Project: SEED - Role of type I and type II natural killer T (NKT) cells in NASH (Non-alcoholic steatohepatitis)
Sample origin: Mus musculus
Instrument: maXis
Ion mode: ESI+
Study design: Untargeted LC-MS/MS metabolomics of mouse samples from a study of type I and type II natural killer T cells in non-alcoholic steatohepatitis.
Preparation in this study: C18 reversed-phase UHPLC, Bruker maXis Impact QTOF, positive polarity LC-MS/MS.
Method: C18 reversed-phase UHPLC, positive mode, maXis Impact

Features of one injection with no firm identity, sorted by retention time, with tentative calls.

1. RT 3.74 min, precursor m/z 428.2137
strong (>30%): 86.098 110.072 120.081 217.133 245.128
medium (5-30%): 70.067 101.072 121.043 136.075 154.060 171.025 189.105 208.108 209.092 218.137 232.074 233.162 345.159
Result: Low-mass fragments fit 120.081 C8H10N+, 110.072 C5H8N3+, 101.072 C4H9N2O+.

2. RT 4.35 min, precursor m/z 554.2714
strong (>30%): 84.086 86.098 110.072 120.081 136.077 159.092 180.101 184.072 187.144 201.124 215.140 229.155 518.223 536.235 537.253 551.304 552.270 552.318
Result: Low-mass fragments fit 159.092 C10H11N2+, 120.081 C8H10N+, 110.072 C5H8N3+.

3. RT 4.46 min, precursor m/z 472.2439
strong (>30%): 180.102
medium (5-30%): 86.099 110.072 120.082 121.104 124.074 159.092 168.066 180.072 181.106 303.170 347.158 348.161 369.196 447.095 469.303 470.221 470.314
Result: Likely formula C25H33N3O6 ([M+H]+, ion C25H34N3O6+). A better scan would help confirm this. Estimated probability 0.76.

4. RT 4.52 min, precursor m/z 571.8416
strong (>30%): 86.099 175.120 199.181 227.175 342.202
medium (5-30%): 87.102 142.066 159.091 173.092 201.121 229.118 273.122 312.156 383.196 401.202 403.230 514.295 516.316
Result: Low-mass fragments fit 173.092 C7H13N2O3+.

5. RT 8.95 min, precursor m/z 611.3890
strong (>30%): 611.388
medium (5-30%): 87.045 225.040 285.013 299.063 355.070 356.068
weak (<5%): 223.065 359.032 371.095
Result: Likely siloxane background ion. A better scan would help confirm this. Estimated probability 0.93.

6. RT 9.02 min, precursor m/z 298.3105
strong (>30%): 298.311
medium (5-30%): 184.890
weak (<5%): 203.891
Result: The ion is C19H40NO+. A better scan would help confirm this.
